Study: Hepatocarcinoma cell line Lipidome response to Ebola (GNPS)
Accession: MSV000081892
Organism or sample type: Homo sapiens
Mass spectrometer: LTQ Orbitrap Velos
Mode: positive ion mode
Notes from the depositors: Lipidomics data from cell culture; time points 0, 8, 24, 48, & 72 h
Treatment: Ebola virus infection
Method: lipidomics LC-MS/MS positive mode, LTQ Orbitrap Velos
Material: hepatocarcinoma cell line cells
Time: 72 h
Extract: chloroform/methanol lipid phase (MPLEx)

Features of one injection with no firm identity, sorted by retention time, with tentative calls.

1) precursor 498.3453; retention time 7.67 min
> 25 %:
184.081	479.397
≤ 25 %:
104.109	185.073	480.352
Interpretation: The ion is C24H51NO7P+. The selected precursor is its M+2 isotope peak.

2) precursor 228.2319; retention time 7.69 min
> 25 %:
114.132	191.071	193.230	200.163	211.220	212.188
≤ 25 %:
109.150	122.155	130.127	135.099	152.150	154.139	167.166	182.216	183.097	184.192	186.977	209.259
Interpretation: Best ion formula, uncertain: C14H30NO+. A better scan would help confirm this. Some main peaks are unassigned, so the spectrum may be mixed.

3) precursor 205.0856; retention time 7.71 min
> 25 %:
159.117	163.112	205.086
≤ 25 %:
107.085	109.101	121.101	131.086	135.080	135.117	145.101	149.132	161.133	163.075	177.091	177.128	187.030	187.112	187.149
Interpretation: Best ion formula, uncertain: C12H13O3+. A better scan would help confirm this.

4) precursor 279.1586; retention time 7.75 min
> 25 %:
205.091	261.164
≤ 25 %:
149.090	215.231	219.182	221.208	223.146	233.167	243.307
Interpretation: Best ion formula, uncertain: C16H23O4+. Some main peaks are unassigned, so the spectrum may be mixed.

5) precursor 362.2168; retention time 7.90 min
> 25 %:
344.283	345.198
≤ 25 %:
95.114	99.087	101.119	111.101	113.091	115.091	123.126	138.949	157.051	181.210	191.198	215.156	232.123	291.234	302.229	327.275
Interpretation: The ion is C17H32NO7+. A better scan would help confirm this. Some main peaks are unassigned, so the spectrum may be mixed.

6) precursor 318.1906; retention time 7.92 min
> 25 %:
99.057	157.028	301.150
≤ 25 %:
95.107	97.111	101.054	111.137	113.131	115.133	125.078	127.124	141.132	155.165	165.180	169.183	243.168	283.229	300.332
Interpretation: The ion is C15H28NO6+. A better scan would help confirm this.

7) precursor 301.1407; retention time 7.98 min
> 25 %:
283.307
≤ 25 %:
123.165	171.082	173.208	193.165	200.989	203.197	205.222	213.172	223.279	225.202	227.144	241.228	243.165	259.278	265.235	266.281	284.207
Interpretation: Best ion formula, uncertain: C16H22NaO4+. Another ion of the same compound would help confirm this. Some main peaks are unassigned, so the spectrum may be mixed.

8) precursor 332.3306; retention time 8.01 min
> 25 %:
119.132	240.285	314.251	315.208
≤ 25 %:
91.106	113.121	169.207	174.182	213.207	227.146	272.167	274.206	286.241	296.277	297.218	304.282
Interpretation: Best ion formula, uncertain: C23H42N+. A better scan would help confirm this. Some main peaks are unassigned, so the spectrum may be mixed.

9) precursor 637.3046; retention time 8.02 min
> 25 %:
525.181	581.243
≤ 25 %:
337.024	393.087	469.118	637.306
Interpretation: Best ion formula, uncertain: C33H51O8P2+. Another ion of the same compound would help confirm this. Confidence 0.68.
Assigned peaks: 637.306 = C33H51O8P2+ (precursor); 581.243 = C29H43O8P2+; 525.181 = C25H35O8P2+; 469.118 = C21H27O8P2+; 393.087 = C15H23O8P2+; 337.024 = C11H15O8P2+

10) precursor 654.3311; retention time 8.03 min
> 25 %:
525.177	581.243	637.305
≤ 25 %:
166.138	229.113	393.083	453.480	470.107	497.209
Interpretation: [M+NH4]+ of C33H50O8P2; best candidate, uncertain: CC(C)(C)c1ccc(OP2(=O)OCC3(CO2)COP(=O)(Oc2ccc(C(C)(C)C)cc2C(C)(C)C)OC3)c(C(C)(C)C)c1. A better scan would help confirm this. Confidence 0.60.
Chance of each structure for C33H50O8P2 [M+NH4]+: CC(C)(C)c1ccc(OP2(=O)OCC3(CO2)COP(=O)(Oc2ccc(C(C)(C)C)cc2C(C)(C)C)OC3)c(C(C)(C)C)c1 (0.60); not listed (0.40)
Assigned peaks: 637.305 = C33H51O8P2+; 581.243 = C29H43O8P2+

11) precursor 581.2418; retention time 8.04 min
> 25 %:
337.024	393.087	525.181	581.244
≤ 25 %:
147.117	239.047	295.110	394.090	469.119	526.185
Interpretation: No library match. No confident formula. Neutral losses: C4H8 to 525.181. Low-mass fragments fit 147.117 C11H15+.

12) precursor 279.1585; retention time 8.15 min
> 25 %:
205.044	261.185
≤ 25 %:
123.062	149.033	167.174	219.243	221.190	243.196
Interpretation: Best ion formula, uncertain: C16H23O4+. Some main peaks are unassigned, so the spectrum may be mixed.

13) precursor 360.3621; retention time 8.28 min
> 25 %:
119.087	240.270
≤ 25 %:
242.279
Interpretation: Best ion formula, uncertain: C25H46N+.

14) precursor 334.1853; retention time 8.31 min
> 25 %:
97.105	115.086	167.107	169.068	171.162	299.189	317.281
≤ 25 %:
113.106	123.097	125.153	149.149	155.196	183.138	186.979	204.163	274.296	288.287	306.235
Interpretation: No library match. No confident formula. Low-mass fragments fit 167.107 C10H15O2+, 115.086 C5H11N2O+.

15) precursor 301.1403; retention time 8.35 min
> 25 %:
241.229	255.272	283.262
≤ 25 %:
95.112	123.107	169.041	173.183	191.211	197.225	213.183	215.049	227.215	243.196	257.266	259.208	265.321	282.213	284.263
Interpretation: Best ion formula, uncertain: C16H22NaO4+. Some main peaks are unassigned, so the spectrum may be mixed.

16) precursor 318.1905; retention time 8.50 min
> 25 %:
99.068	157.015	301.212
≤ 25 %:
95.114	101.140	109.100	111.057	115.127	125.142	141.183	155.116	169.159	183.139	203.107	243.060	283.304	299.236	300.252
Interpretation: The ion is C15H28NO6+. A better scan would help confirm this. Some main peaks are unassigned, so the spectrum may be mixed.

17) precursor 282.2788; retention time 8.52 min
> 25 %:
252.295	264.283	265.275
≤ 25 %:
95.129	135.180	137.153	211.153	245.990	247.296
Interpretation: Best ion formula, uncertain: C18H36NO+. A better scan would help confirm this. Some main peaks are unassigned, so the spectrum may be mixed.

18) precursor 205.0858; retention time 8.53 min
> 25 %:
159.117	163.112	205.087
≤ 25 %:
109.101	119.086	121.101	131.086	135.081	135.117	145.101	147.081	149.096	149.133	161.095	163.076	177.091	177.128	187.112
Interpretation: Best ion formula, uncertain: C12H13O3+. A better scan would help confirm this.

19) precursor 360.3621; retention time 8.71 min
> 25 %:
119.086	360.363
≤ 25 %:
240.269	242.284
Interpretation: Tentatively (4-ethylphenyl)methyl-dimethyl-tetradecylazanium, CCCCCCCCCCCCCC[N+](C)(C)Cc1ccc(CC)cc1 or a related isomer (C25H46N, [M]+). Confidence 0.62.
Chance of each structure for C25H46N [M]+: (4-ethylphenyl)methyl-dimethyl-tetradecylazanium, CCCCCCCCCCCCCC[N+](C)(C)Cc1ccc(CC)cc1 (0.62); not listed (0.38)
Assigned peaks: 360.363 = C25H46N+ (precursor); 242.284 = C16H36N+; 240.269 = C16H34N+; 119.086 = C9H11+

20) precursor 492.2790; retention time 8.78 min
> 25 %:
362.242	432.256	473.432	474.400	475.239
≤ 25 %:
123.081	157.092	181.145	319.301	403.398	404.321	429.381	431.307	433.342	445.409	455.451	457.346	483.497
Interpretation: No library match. No confident formula. Low-mass fragments fit 123.081 C8H11O+.

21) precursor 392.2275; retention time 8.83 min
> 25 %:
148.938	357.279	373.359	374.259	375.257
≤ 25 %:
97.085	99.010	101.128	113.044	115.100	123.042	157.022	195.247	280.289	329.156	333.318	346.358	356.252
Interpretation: Best ion formula, uncertain: C18H34NO8+. A better scan would help confirm this. Some main peaks are unassigned, so the spectrum may be mixed.

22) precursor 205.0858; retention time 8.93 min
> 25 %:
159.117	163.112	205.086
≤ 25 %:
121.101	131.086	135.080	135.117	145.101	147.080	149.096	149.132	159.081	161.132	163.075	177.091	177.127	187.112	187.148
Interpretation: Best ion formula, uncertain: C12H13O3+. A better scan would help confirm this.

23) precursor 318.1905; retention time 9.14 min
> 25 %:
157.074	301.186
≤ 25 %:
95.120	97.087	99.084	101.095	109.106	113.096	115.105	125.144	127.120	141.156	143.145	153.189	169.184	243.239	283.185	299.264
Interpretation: The ion is C15H28NO6+. A better scan would help confirm this.

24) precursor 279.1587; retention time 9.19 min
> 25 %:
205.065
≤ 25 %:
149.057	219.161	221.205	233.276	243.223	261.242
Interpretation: The ion is C16H23O4+. A better scan would help confirm this. Some main peaks are unassigned, so the spectrum may be mixed.

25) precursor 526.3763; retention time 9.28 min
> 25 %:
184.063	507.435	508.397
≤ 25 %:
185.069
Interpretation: The ion is C26H55NO7P+. The selected precursor is its M+2 isotope peak.
